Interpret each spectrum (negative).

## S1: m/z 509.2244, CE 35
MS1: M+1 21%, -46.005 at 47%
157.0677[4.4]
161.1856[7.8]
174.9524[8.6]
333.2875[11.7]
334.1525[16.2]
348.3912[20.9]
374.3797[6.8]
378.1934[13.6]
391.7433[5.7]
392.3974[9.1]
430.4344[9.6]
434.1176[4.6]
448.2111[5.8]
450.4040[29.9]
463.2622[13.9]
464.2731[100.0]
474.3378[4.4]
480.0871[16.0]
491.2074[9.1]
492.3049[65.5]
Best ion formula, uncertain: C22H37O13-. A better scan would help confirm this. Some main peaks are unassigned, so the spectrum may be mixed. Elutes at 40.4 min.

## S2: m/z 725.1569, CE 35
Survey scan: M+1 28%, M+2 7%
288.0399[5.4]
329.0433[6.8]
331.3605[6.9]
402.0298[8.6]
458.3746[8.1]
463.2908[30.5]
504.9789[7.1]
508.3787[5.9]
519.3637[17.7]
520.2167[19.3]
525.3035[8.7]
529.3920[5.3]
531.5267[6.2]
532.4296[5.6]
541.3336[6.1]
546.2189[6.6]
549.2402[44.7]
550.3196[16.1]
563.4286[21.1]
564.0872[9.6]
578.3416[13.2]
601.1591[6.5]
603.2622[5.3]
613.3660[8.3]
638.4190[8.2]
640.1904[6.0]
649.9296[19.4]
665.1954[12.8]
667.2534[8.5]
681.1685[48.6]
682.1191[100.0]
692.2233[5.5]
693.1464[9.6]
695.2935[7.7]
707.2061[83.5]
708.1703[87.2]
Best ion formula, uncertain: C31H33O20-. Some main peaks are unassigned, so the spectrum may be mixed. Elutes at 40.4 min.

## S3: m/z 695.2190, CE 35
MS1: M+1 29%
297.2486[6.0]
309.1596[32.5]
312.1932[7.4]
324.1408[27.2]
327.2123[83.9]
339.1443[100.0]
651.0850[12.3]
Formula candidates: C24H45N2O17P2- (84% of fragment height). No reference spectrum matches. Elutes at 40.2 min.

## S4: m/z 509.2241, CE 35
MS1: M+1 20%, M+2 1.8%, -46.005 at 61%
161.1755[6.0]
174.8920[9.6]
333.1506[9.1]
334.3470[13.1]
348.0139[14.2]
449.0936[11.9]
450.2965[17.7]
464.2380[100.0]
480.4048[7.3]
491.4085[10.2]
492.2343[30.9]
Ion formula C22H37O13-; adduct and structure open. Another ion of the same compound would help confirm this. Some main peaks are unassigned, so the spectrum may be mixed. Elutes at 40.4 min.

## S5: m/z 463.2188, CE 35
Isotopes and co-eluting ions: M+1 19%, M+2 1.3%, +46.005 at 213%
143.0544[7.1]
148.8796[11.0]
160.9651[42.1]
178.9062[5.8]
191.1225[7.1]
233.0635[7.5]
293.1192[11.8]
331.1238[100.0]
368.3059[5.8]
Likely formula C21H36O11 ([M-H]-, ion C21H35O11-). Another ion of the same compound would help confirm this. (p = 0.73). Elutes at 40.4 min.
Fragment ions: 331.1238 C11H23O11-

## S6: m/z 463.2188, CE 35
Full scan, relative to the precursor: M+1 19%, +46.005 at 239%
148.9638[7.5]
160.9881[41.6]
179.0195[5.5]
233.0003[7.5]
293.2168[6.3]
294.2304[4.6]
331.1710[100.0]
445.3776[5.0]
Best ion formula, uncertain: C21H35O11-. Another ion of the same compound would help confirm this. Some main peaks are unassigned, so the spectrum may be mixed. Elutes at 40.4 min.

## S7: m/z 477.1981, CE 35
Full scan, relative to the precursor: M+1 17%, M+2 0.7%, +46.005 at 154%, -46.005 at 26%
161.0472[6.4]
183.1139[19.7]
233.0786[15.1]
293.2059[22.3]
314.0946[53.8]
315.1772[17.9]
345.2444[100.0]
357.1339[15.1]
Best ion formula, uncertain: C21H33O12-. Another ion of the same compound would help confirm this. Some main peaks are unassigned, so the spectrum may be mixed. Elutes at 40.1 min.

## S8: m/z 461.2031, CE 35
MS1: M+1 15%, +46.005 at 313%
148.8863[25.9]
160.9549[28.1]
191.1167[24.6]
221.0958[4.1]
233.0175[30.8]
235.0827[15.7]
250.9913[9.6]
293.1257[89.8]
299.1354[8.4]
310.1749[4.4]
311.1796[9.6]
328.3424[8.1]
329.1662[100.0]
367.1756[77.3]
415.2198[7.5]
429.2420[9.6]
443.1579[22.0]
Best ion formula, uncertain: C21H33O11-. Another ion of the same compound would help confirm this. Some main peaks are unassigned, so the spectrum may be mixed. Elutes at 40.4 min.

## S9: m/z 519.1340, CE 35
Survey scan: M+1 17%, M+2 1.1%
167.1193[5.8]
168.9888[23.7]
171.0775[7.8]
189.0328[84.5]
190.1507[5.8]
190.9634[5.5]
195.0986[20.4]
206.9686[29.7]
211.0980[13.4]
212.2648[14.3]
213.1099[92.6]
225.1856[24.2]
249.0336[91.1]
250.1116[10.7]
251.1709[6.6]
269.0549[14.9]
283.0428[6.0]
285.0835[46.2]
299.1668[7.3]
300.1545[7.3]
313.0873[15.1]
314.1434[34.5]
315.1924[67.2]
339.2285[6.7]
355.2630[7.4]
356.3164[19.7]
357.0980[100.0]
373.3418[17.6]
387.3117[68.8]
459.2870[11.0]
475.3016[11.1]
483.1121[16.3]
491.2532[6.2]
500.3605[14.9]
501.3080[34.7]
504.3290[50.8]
Losses from the precursor: 2 H2O to 483.1121. Formula: undetermined. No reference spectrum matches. Elutes at 40.2 min.

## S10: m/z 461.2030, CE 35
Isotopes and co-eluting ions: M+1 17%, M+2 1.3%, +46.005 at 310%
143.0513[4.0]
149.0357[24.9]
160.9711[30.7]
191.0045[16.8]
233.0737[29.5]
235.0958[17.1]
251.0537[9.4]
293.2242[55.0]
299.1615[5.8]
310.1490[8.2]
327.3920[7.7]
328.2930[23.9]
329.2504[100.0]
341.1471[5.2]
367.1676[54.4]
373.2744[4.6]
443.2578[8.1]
Best ion formula, uncertain: C21H33O11-. Another ion of the same compound would help confirm this. Some main peaks are unassigned, so the spectrum may be mixed. Elutes at 40.3 min.

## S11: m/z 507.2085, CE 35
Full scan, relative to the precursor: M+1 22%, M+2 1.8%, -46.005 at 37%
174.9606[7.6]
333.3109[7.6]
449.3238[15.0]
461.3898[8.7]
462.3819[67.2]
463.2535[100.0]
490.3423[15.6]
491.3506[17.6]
Best ion formula, uncertain: C22H35O13-. A better scan would help confirm this. Some main peaks are unassigned, so the spectrum may be mixed. Elutes at 40.3 min.

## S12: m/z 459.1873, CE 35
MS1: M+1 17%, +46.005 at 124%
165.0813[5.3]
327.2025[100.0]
Best ion formula, uncertain: C21H31O11-. Another ion of the same compound would help confirm this. Some main peaks are unassigned, so the spectrum may be mixed. Elutes at 40.1 min.

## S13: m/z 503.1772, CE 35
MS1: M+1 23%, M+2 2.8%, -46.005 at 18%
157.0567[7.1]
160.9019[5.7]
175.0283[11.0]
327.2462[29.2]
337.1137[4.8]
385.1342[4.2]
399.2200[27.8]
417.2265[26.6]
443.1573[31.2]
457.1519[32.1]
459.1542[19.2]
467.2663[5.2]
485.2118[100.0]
Best ion formula, uncertain: C22H31O13-. Some main peaks are unassigned, so the spectrum may be mixed. Elutes at 40.2 min.

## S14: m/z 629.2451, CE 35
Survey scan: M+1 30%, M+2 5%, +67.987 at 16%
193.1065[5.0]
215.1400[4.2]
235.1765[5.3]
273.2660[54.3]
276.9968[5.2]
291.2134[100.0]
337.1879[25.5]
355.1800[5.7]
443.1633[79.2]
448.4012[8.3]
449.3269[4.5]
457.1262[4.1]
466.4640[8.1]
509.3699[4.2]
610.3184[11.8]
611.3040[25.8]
Formula candidates: C24H46N4O9PS2- (77% of fragment height). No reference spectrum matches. Elutes at 40.4 min.

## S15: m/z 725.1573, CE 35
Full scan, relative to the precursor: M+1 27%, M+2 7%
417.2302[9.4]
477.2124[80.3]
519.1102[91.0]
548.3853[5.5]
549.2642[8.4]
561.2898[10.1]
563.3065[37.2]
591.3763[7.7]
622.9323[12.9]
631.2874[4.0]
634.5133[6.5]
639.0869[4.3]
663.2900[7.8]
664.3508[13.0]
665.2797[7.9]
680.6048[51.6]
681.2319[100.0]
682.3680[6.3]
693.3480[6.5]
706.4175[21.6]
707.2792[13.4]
Best ion formula, uncertain: C31H33O20-. Some main peaks are unassigned, so the spectrum may be mixed. Elutes at 40.2 min.

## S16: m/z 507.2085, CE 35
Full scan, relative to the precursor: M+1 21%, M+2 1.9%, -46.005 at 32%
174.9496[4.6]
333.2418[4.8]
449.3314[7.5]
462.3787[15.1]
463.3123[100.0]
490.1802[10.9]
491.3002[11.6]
Best ion formula, uncertain: C22H35O13-. A better scan would help confirm this. Some main peaks are unassigned, so the spectrum may be mixed. Elutes at 40.3 min.

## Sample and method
Listed for the study as a whole: Petroselinum crispum, blank sample
MS platform: LTQ-FT (Thermo Fisher Scientific)
Sample metadata: cultivar: Paramount; treatment: greenhouse grown, 34S labeled; organism: Petroselinum crispum
Data set: LC-MS analysis of parsley
